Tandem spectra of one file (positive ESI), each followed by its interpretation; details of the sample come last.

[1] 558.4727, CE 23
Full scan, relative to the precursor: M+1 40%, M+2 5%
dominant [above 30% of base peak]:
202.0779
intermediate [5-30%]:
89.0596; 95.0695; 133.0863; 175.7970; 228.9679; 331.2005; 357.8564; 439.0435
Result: The ion is C32H64NO6+. A better scan would help confirm this. RT = 10.6 min

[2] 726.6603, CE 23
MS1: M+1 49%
dominant [above 30% of base peak]:
102.1279; 202.0776; 425.3633 [C26H49O4+]; 453.3951 [C28H53O4+]; 481.4267; 509.4558 [C32H61O4+]; 537.4883 [C34H65O4+ (C10H23NO2 lost)]
intermediate [5-30%]:
152.1909; 209.2588; 228.9661; 247.2054 [C17H27O+]; 565.5190 [C36H69O4+ (C8H19NO2 lost)]
Result: The ion is C44H88NO6+. Class: Glycerolipids. Confidence 0.99. RT = 10.6 min

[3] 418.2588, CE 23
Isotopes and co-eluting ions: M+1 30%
dominant [above 30% of base peak]:
202.0785 [C16H10+•]
intermediate [5-30%]:
66.9038
Result: Ion formula probably C24H36NO5+. This ion alone may not settle the call. Confidence 0.62. RT = 10.6 min

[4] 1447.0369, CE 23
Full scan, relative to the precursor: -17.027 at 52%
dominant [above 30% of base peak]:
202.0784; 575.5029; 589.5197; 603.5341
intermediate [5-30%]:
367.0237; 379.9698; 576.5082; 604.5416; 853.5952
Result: Ion formula probably C79H150NO17P2+. Much of the strong signal is not assigned to this ion. RT = 10.6 min

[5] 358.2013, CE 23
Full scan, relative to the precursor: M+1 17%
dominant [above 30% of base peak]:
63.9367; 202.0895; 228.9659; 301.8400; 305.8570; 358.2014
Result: Ion formula probably C21H28NO4+. RT = 10.6 min

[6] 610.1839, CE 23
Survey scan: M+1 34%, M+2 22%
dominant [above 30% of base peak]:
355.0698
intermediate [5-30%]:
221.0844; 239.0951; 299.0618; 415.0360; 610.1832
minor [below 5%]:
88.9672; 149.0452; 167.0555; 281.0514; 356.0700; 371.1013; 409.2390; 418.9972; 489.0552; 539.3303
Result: Reads as siloxane background ion. Confidence 0.95. RT = 10.6 min

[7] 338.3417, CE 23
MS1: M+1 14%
dominant [above 30% of base peak]:
338.3415 [C22H44NO+ precursor]
intermediate [5-30%]:
303.3041 [C22H39+ (H2O + NH3 lost)]; 321.3149 [C22H41O+ (NH3 lost)]
minor [below 5%]:
69.0697 [C5H9+]; 72.0258; 83.0854 [C6H11+]; 97.1011 [C7H13+]; 139.8404; 149.1326 [C11H17+ (C11H27NO lost)]; 166.9429; 184.1687 [C11H22NO+ (C11H22 lost)]; 226.0391; 226.2162 [C14H28NO+ (C8H16 lost)]; 228.9659
Result: Tentatively the lipid FA 22:1 amide (C22H43NO, [M+H]+). Confidence 0.67. RT = 10.6 min

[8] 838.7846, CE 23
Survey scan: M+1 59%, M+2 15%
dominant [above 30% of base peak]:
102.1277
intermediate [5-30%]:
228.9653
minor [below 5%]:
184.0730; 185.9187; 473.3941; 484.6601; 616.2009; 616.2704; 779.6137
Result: Ion formula probably C52H104NO6+. A better scan would help confirm this. Confidence 0.88. RT = 10.6 min

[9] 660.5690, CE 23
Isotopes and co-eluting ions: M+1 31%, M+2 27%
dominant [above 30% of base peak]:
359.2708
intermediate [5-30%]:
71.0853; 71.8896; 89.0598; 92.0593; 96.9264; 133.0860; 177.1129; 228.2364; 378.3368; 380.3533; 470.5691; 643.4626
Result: Unknown. RT = 10.6 min

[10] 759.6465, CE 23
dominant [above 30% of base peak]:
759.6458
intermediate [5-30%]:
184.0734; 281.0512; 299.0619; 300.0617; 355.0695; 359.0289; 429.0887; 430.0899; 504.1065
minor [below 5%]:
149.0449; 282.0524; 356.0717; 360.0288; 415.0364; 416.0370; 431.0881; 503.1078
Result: Not annotated. The spectrum may be mixed. RT = 10.6 min

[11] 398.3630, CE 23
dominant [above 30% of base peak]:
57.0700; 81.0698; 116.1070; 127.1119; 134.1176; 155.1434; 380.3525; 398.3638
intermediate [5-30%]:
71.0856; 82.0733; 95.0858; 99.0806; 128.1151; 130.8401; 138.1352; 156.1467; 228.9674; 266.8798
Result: Mass differences fit H2O to 380.3525. Candidate ion formulas, none certain: C24H48NO3+ 0.95. If right, neutral C24H47NO3, [M+H]+. Under C24H48NO3+: fragments: 380.3525 C24H46NO2+, 155.1434 C10H19O+, 134.1176 C6H16NO2+, 127.1119 C8H15O+, 116.1070 C6H14NO+, 99.0806 C6H11O+, 95.0858 C7H11+, 81.0698 C6H9+, 71.0856 C5H11+, 57.0700 C4H9+. The spectrum may be mixed. RT = 10.7 min

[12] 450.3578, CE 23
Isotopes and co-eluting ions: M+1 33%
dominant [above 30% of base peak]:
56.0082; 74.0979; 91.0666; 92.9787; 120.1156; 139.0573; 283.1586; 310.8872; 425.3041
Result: Ion formula probably C27H48NO4+. A better scan would help confirm this. Much of the strong signal is not assigned to this ion. RT = 10.7 min

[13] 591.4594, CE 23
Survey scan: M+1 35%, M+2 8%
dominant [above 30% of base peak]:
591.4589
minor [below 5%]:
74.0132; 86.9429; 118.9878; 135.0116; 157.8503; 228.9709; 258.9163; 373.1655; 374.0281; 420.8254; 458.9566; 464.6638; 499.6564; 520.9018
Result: Ion formula probably C34H64NaO6+. A better scan would help confirm this. RT = 10.7 min

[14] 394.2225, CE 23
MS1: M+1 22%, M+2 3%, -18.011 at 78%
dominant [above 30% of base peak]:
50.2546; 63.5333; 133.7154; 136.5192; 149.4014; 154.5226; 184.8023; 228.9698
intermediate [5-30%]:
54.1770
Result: Ion formula probably C21H32NO6+. This ion alone may not settle the call. Much of the strong signal is not assigned to this ion. RT = 10.7 min

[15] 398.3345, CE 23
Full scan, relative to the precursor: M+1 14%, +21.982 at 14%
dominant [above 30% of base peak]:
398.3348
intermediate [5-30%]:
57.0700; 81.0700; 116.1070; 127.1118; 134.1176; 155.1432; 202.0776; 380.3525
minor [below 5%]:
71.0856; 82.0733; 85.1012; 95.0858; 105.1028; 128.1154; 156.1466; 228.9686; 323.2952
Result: The ion is C24H45O4+. The selected precursor is its M+1 isotope peak. RT = 10.8 min

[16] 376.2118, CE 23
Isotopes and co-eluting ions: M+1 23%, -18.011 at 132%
dominant [above 30% of base peak]:
202.0776 [C16H10+•]
intermediate [5-30%]:
173.0035; 203.0812; 204.1669; 228.9652; 243.1323; 376.2123 [C21H30NO5+ precursor]
Result: Ion formula probably C21H30NO5+. A better scan would help confirm this. Confidence 0.80. RT = 10.8 min

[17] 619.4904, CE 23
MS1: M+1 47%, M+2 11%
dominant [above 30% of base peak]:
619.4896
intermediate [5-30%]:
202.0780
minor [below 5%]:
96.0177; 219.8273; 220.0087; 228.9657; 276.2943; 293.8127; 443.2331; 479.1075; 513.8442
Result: The ion is C36H68NaO6+. This ion alone may not settle the call. RT = 10.8 min

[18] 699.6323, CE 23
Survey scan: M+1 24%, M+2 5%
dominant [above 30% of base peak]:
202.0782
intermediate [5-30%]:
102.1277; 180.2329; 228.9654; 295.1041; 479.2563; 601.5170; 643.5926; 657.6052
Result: Ion formula probably C42H84NO6+. The selected precursor is its M+1 isotope peak. RT = 10.8 min

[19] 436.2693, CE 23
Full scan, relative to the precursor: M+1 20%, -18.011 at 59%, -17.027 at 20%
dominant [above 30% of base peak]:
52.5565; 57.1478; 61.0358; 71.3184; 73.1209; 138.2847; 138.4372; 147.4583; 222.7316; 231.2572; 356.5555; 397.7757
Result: Ion formula probably C24H38NO6+. A better scan would help confirm this. Much of the strong signal is not assigned to this ion. RT = 10.9 min

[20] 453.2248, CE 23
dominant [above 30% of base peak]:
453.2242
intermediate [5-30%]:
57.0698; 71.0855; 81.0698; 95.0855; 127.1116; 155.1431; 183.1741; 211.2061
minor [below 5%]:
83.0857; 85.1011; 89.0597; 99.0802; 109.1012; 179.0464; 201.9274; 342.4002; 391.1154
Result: Candidate ion formulas, none certain: C20H38O9P+ 0.62; C25H34NaO6+ 0.23. If right, neutral C20H37O9P, [M+H]+. Under C20H38O9P+: main product ions: 211.2061 C14H27O+, 183.1741 C12H23O+, 179.0464 C6H12O4P+, 155.1431 C10H19O+, 127.1116 C8H15O+, 109.1012 C8H13+, 99.0802 C6H11O+, 95.0855 C7H11+, 89.0597 C4H9O2+, 85.1011 C6H13+, 83.0857 C6H11+, 81.0698 C6H9+, 71.0855 C5H11+, 57.0698 C4H9+. The spectrum may be mixed. RT = 10.9 min

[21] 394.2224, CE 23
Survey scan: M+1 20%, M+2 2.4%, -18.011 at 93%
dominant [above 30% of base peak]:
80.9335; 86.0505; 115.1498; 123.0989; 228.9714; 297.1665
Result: Ion formula probably C21H32NO6+. This ion alone may not settle the call. RT = 10.9 min

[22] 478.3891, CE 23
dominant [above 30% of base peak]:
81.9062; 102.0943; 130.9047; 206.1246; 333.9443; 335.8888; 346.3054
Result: Ion formula probably C29H52NO4+. A better scan would help confirm this. Much of the strong signal is not assigned to this ion. The spectrum may be mixed. RT = 10.9 min

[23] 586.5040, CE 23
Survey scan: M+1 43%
dominant [above 30% of base peak]:
89.0598; 133.0860; 177.1122; 202.0895; 228.9704; 243.2318 [C15H31O2+]; 397.3318 [C24H45O4+ (C10H23NO2 lost)]; 415.2528; 425.3625 [C26H49O4+ (C8H19NO2 lost)]
intermediate [5-30%]:
97.9024; 101.1200; 219.9111; 259.8367; 384.7415; 511.0995; 540.6984; 569.4205; 584.2130
Result: The ion is C34H68NO6+. Class: Glycerolipids. A better scan would help confirm this. Confidence 0.96. RT = 10.9 min

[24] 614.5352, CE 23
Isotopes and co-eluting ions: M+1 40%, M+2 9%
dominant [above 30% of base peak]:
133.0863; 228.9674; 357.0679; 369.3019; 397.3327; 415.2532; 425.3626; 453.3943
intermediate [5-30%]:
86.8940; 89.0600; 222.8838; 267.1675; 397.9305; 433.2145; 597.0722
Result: The ion is C36H72NO6+. RT = 11.0 min

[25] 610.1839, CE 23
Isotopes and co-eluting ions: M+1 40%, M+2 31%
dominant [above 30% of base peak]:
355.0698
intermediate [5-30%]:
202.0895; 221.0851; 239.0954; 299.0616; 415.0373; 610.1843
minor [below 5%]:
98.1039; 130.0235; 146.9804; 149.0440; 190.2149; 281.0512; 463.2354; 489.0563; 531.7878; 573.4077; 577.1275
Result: Reads as siloxane background ion. Confidence 0.95. RT = 11.0 min

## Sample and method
Species: Homo sapiens
Acquired on: Thermo Orbitrap Exploris 240
Preparation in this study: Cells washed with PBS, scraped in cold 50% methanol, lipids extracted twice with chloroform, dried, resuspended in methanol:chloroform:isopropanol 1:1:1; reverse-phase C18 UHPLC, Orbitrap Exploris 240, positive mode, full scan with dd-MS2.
This injection: strain: HFF-hTERT fibroblasts; time: 48 hours post infection; treatment: mock infection; material: cultured fibroblast cells; chromatography: Reversed phase; Phenomenex Kinetex C18 (100 x 2.1mm,2.6um)
Dataset: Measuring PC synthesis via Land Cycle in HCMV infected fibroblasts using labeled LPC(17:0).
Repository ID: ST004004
